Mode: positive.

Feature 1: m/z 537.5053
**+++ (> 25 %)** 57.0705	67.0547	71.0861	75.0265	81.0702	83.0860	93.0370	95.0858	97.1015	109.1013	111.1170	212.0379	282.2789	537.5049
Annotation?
Small ions: 111.1170 C8H15+, 109.1013 C8H13+, 97.1015 C7H13+, 95.0858 C7H11+, 83.0860 C6H11+, 81.0702 C6H9+, 71.0861 C5H11+, 67.0547 C5H7+. The spectrum may be mixed. Elutes at 24.9 min. CE 30.

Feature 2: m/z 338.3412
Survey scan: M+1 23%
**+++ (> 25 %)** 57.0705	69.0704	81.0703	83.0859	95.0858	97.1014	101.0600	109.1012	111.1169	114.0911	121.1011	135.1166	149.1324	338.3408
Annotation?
A weak lead: FA 22:1 amide, C22H43NO, [M+H]+. Confidence 0.59. Elutes at 24.9 min. CE 30.
Assigned peaks: m/z 57.0705 C4H9+; m/z 69.0704 C5H9+; m/z 81.0703 C6H9+; m/z 83.0859 C6H11+; m/z 95.0858 C7H11+; m/z 97.1014 C7H13+; m/z 109.1012 C8H13+; m/z 111.1169 C8H15+; m/z 114.0911 C6H12NO+; m/z 121.1011 C9H13+; m/z 135.1166 C10H15+; m/z 149.1324 C11H17+ loss of C11H27NO; m/z 338.3408 C22H44NO+ (precursor)

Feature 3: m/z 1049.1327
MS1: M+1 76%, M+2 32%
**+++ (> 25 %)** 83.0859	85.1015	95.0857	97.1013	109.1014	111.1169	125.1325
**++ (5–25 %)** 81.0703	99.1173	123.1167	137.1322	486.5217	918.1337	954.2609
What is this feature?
Small ions: 137.1322 C10H17+, 125.1325 C9H17+, 123.1167 C9H15+, 111.1169 C8H15+, 109.1014 C8H13+, 99.1173 C7H15+, 97.1013 C7H13+, 95.0857 C7H11+, 85.1015 C6H13+, 83.0859 C6H11+, 81.0703 C6H9+. Elutes at 24.9 min. CE 30.

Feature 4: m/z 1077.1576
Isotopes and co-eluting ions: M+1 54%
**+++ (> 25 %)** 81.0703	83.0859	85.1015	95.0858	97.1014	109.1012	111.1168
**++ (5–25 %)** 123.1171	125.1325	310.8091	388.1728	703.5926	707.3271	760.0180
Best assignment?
Small ions: 125.1325 C9H17+, 123.1171 C9H15+, 111.1168 C8H15+, 109.1012 C8H13+, 97.1014 C7H13+, 95.0858 C7H11+, 85.1015 C6H13+, 83.0859 C6H11+, 81.0703 C6H9+. Elutes at 24.9 min. CE 30.

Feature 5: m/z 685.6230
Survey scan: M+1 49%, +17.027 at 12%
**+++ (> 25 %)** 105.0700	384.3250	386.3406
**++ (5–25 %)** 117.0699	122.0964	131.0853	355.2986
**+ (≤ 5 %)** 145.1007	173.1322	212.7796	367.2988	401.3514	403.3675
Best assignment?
Tentative composition C44H81N2O3+. Elutes at 24.9 min. CE 30.

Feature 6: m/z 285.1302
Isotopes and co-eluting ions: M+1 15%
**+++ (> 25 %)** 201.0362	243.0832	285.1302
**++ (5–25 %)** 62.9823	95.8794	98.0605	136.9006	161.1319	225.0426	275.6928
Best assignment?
Losses from the precursor: C3H6 to 243.0832. Elutes at 24.9 min. CE 30.

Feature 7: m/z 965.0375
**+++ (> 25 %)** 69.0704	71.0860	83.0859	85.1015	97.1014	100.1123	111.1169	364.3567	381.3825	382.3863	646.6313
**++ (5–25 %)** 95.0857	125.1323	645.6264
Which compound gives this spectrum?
Small ions: 125.1323 C9H17+, 111.1169 C8H15+, 100.1123 C6H14N+, 97.1014 C7H13+, 95.0857 C7H11+, 85.1015 C6H13+, 83.0859 C6H11+, 71.0860 C5H11+, 69.0704 C5H9+. The spectrum may be mixed. Elutes at 24.9 min. CE 30.

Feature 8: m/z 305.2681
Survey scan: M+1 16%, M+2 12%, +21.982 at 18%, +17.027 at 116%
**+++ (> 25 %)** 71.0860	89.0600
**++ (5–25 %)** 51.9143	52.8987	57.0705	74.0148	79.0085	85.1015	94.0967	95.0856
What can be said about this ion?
[M+H]+ of C17H36O4; a weak lead is 2-[2-(2-undecoxyethoxy)ethoxy]ethanol, CCCCCCCCCCCOCCOCCOCCO or something close to it. Class: Organooxygen compounds. Confidence 0.52. Elutes at 24.9 min. CE 30.
Assigned peaks: m/z 57.0705 C4H9+; m/z 71.0860 C5H11+; m/z 85.1015 C6H13+; m/z 95.0856 C7H11+
Chance of each structure for C17H36O4 [M+H]+: 2-[2-(2-undecoxyethoxy)ethoxy]ethanol, CCCCCCCCCCCOCCOCCOCCO, p=0.34; not listed, p=0.66

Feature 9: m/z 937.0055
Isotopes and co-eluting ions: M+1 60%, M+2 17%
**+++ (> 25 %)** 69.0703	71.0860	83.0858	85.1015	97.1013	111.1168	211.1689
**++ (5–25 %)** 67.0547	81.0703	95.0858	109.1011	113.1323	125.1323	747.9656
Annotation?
Small ions: 125.1323 C9H17+, 113.1323 C8H17+, 111.1168 C8H15+, 109.1011 C8H13+, 97.1013 C7H13+, 95.0858 C7H11+, 85.1015 C6H13+, 83.0858 C6H11+, 81.0703 C6H9+, 71.0860 C5H11+, 69.0703 C5H9+, 67.0547 C5H7+. Elutes at 24.9 min. CE 30.

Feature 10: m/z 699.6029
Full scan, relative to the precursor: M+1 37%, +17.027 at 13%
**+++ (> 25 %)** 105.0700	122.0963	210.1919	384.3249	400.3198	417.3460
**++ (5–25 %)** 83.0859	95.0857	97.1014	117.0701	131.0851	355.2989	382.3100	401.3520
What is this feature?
Tentative composition C44H79N2O4+. Confidence 0.64. Elutes at 24.9 min. CE 30.
Assigned peaks: m/z 83.0859 C6H11+; m/z 95.0857 C7H11+; m/z 97.1014 C7H13+; m/z 105.0700 C8H9+; m/z 117.0701 C9H9+; m/z 122.0963 C8H12N+; m/z 131.0851 C10H11+; m/z 355.2989 C25H39O+; m/z 382.3100 C26H40NO+; m/z 401.3520 C26H45N2O+
Chance of each structure for C44H78N2O4 [M+H]+: CCCCCCC(O)CC=CCCCCCCCC(=O)NCc1cccc(CNC(=O)CCCCCCCCCCC(O)CCCCCC)c1 (in silico), p=0.15; not listed, p=0.85

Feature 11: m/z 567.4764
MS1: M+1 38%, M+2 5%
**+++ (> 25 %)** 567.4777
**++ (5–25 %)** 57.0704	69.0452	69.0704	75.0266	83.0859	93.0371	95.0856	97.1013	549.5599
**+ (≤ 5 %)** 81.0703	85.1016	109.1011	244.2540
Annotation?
Small ions: 109.1011 C8H13+, 97.1013 C7H13+, 95.0856 C7H11+, 85.1016 C6H13+, 83.0859 C6H11+, 81.0703 C6H9+, 69.0704 C5H9+, 69.0452 C3H5N2+, 57.0704 C4H9+. Elutes at 24.9 min. CE 30.

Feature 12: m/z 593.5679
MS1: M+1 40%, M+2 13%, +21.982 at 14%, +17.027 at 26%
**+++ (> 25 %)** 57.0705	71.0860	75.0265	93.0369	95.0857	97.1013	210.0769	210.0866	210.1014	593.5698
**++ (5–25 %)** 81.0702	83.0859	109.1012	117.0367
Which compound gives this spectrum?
Small ions: 109.1012 C8H13+, 97.1013 C7H13+, 95.0857 C7H11+, 83.0859 C6H11+, 81.0702 C6H9+, 71.0860 C5H11+. Elutes at 24.9 min. CE 30.

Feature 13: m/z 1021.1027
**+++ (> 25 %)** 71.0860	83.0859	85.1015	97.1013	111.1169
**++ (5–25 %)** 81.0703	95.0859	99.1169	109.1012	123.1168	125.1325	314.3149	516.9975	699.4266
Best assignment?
Small ions: 125.1325 C9H17+, 123.1168 C9H15+, 111.1169 C8H15+, 109.1012 C8H13+, 99.1169 C7H15+, 97.1013 C7H13+, 95.0859 C7H11+, 85.1015 C6H13+, 83.0859 C6H11+, 81.0703 C6H9+, 71.0860 C5H11+. Elutes at 24.9 min. CE 30.

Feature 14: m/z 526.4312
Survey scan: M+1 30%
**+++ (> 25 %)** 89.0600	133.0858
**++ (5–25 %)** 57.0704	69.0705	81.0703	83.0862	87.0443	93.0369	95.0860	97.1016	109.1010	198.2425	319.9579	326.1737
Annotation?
Small ions: 133.0858 C6H13O3+, 109.1010 C8H13+, 97.1016 C7H13+, 95.0860 C7H11+, 89.0600 C4H9O2+, 87.0443 C4H7O2+, 81.0703 C6H9+, 57.0704 C4H9+. Possible markers: 133.0858 (polyethylene glycol unit), 89.0600 (polyethylene glycol unit). Elutes at 24.9 min. CE 30.

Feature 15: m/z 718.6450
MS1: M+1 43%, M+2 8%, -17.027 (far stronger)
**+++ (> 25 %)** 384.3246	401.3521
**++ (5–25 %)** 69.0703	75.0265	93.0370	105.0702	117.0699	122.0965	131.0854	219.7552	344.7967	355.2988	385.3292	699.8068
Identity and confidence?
Small ions: 131.0854 C10H11+, 122.0965 C8H12N+, 117.0699 C9H9+, 105.0702 C8H9+, 69.0703 C5H9+. Formula candidates: C44H84N3O4+ 0.12. Elutes at 24.9 min. CE 30.

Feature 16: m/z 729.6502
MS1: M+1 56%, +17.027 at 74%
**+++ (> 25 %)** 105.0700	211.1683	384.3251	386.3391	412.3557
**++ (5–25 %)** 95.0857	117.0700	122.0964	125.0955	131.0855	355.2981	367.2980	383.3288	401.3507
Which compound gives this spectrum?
Small ions: 131.0855 C10H11+, 122.0964 C8H12N+, 117.0700 C9H9+, 105.0700 C8H9+, 95.0857 C7H11+. Elutes at 24.9 min. CE 30.

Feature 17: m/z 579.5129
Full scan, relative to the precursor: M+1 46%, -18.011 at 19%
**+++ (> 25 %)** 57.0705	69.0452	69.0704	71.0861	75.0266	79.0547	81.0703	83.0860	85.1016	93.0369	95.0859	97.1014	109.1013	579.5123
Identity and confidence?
Small ions: 109.1013 C8H13+, 97.1014 C7H13+, 95.0859 C7H11+, 85.1016 C6H13+, 83.0860 C6H11+, 81.0703 C6H9+, 79.0547 C6H7+, 71.0861 C5H11+, 69.0704 C5H9+, 69.0452 C3H5N2+. Elutes at 24.9 min. CE 30.

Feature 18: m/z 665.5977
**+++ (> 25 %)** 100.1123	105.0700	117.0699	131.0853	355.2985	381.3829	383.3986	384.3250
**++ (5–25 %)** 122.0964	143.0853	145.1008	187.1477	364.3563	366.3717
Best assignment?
Small ions: 145.1008 C11H13+, 143.0853 C11H11+, 131.0853 C10H11+, 122.0964 C8H12N+, 117.0699 C9H9+, 105.0700 C8H9+, 100.1123 C6H14N+. The spectrum may be mixed. Elutes at 24.9 min. CE 30.

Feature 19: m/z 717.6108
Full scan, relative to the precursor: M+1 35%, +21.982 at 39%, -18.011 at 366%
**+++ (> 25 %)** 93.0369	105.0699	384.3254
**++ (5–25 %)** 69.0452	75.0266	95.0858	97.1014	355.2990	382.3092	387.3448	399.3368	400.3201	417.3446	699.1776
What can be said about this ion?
Small ions: 105.0699 C8H9+, 97.1014 C7H13+, 95.0858 C7H11+, 69.0452 C3H5N2+. Elutes at 24.9 min. CE 30.

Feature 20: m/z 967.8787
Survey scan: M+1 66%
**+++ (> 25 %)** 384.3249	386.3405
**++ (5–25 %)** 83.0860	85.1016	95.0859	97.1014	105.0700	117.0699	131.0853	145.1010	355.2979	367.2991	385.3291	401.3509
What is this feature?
Small ions: 145.1010 C11H13+, 131.0853 C10H11+, 117.0699 C9H9+, 105.0700 C8H9+, 97.1014 C7H13+, 95.0859 C7H11+, 85.1016 C6H13+, 83.0860 C6H11+. Elutes at 24.9 min. CE 30.

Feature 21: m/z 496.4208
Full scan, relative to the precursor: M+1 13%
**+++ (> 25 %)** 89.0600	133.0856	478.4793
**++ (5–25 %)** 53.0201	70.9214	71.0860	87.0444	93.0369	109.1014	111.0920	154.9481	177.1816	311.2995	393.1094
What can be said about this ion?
Tentative composition C26H58NO7+. This spectrum alone may not be enough to confirm it. Confidence 0.67. Elutes at 24.9 min. CE 30.
Assigned peaks: m/z 71.0860 C5H11+; m/z 87.0444 C4H7O2+; m/z 109.1014 C8H13+
Chance of each structure for C26H54O7 [M+NH4]+: 3,6,9,12,15,18-Hexaoxadotriacontan-1-ol, CCCCCCCCCCCCCCOCCOCCOCCOCCOCCOCCO, p=0.18; CCCCCCCCCCCCC(C)OCCOCCOCCOCCOCCOCCO (in silico), p=0.03; not listed, p=0.79

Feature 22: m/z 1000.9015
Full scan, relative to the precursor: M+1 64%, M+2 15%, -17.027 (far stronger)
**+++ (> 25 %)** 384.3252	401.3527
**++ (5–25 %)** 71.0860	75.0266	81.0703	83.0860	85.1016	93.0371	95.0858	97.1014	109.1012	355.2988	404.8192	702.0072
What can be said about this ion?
Small ions: 109.1012 C8H13+, 97.1014 C7H13+, 95.0858 C7H11+, 85.1016 C6H13+, 83.0860 C6H11+, 81.0703 C6H9+, 71.0860 C5H11+. Elutes at 24.9 min. CE 30.

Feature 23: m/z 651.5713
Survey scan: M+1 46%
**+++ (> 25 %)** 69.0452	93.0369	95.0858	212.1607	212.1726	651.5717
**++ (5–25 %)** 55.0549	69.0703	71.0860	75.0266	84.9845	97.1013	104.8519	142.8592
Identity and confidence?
Small ions: 97.1013 C7H13+, 95.0858 C7H11+, 71.0860 C5H11+, 69.0703 C5H9+, 69.0452 C3H5N2+. Elutes at 24.9 min. CE 30.

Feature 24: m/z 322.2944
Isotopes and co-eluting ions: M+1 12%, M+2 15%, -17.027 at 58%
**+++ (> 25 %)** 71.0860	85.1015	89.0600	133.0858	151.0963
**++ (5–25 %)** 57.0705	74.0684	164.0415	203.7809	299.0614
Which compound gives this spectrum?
[M+NH4]+ of C17H36O4; a weak lead is 2-[2-(2-undecoxyethoxy)ethoxy]ethanol, CCCCCCCCCCCOCCOCCOCCO or something close to it. Class: Organooxygen compounds. Confidence 0.53. Elutes at 24.9 min. CE 30.
Assigned peaks: m/z 57.0705 C4H9+; m/z 71.0860 C5H11+; m/z 85.1015 C6H13+; m/z 151.0963 C6H15O4+ loss of C11H25N
Chance of each structure for C17H36O4 [M+NH4]+: 2-[2-(2-undecoxyethoxy)ethoxy]ethanol, CCCCCCCCCCCOCCOCCOCCO, p=0.41; not listed, p=0.59

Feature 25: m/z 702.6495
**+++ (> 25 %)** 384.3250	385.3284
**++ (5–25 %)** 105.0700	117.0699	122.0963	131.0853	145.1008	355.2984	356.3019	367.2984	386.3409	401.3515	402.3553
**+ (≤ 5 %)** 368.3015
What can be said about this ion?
Small ions: 131.0853 C10H11+, 122.0963 C8H12N+, 117.0699 C9H9+, 105.0700 C8H9+. The spectrum may be mixed. Elutes at 25.0 min. CE 30.

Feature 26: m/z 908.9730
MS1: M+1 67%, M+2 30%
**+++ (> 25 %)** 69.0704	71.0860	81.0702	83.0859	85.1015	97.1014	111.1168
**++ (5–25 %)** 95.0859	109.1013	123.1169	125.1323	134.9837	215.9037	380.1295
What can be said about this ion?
Small ions: 125.1323 C9H17+, 123.1169 C9H15+, 111.1168 C8H15+, 109.1013 C8H13+, 97.1014 C7H13+, 95.0859 C7H11+, 85.1015 C6H13+, 83.0859 C6H11+, 81.0702 C6H9+, 71.0860 C5H11+, 69.0704 C5H9+. Elutes at 25.0 min. CE 30.

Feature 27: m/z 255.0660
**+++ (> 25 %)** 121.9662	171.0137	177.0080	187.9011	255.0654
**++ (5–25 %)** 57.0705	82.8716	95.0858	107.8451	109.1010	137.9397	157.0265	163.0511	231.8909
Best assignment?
Not annotated. Elutes at 25.0 min. CE 30.

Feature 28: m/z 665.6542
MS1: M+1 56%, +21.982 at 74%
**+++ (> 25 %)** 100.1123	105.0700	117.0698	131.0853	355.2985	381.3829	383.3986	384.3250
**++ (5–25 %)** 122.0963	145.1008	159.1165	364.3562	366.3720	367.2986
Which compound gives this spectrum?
Likely formula C42H84N2O3 ([M+H]+, ion C42H85N2O3+). Elutes at 25.0 min. CE 30.

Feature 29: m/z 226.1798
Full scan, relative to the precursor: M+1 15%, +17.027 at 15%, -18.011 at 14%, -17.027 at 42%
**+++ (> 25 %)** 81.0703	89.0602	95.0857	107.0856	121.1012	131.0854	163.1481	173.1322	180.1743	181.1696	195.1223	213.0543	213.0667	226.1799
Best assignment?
Ion formula C13H24NO2+; adduct and structure open. Confidence 0.98. Elutes at 25.0 min. CE 30.
Assigned peaks: m/z 81.0703 C6H9+ loss of C7H15NO2; m/z 95.0857 C7H11+ loss of C6H13NO2; m/z 107.0856 C8H11+ loss of C5H13NO2; m/z 121.1012 C9H13+ loss of C4H11NO2; m/z 131.0854 C10H11+ loss of C3H13NO2; m/z 163.1481 C12H19+ loss of CH5NO2; m/z 173.1322 C13H17+ loss of 2 H2O + NH3; m/z 180.1743 C12H22N+ loss of CH2O2; m/z 226.1799 C13H24NO2+ (precursor)

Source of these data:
Acquired on: Thermo Q Exactive HF-X Orbitrap
Sample metadata: method: reversed phase C30, polarity switching; run type: pooled QC; material: Blood (plasma); sec fraction: QC Pool; chromatography: Reversed phase; Thermo Accucore C30 (150 x 2.1 mm, 2.6 µm)
Title: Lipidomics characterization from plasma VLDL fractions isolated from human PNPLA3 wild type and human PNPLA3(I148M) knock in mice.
